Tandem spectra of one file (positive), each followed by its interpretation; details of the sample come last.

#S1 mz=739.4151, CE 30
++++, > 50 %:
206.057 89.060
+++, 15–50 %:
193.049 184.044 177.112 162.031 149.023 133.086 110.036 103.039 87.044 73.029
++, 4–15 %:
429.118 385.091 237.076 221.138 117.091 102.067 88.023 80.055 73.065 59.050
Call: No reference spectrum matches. Formula: undetermined. By mass alone: 117.091 C6H13O2+, 103.039 C4H7O3+, 89.060 C4H9O2+, 87.044 C4H7O2+, 73.065 C4H9O+, 73.029 C3H5O2+, 59.050 C3H7O+. Often a marker: 89.060 (polyethylene glycol unit); isomers are possible. tR 12.0 min.

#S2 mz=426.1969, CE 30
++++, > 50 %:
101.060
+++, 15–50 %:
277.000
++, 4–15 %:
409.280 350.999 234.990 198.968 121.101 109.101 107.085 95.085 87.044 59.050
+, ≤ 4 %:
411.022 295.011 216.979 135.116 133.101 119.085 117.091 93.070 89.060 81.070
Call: Ion formula probably C17H32NO11+. The call may need more than this one scan. (p = 0.53) The spectrum may be mixed. tR 12.0 min.
Annotated peaks: 59.050 = C3H7O+; 87.044 = C4H7O2+; 95.085 = C7H11+; 101.060 = C5H9O2+; 107.085 = C8H11+; 109.101 = C8H13+; 121.101 = C9H13+

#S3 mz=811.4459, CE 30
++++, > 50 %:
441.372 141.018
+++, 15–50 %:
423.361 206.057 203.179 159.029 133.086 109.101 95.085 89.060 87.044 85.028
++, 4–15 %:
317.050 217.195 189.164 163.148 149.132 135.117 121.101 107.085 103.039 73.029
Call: [M+H]+ of C42H66O15; probably CC1(C)CC(O)C2(C)CCC3(C)C(=CCC4C5(C)CCC(OC6OC(C(=O)O)C(O)C(O)C6OC6OC(C(=O)O)C(O)C(O)C6O)C(C)(CO)C5CCC43C)C2C1 or a near isomer. (p = 0.80). tR 12.0 min.
Annotated peaks: 73.029 = C3H5O2+; 85.028 = C4H5O2+; 87.044 = C4H7O2+; 89.060 = C4H9O2+; 95.085 = C7H11+; 103.039 = C4H7O3+; 107.085 = C8H11+; 109.101 = C8H13+; 121.101 = C9H13+; 135.117 = C10H15+; 141.018 = C6H5O4+; 149.132 = C11H17+; 159.029 = C6H7O5+; 163.148 = C12H19+; 189.164 = C14H21+; 203.179 = C15H23+; 206.057 = C11H10O4+•; 217.195 = C16H25+; 317.050 = C12H13O10+; 423.361 = C30H47O+; 441.372 = C30H49O2+

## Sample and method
Instrument: Thermo Scientific Q Exactive Plus
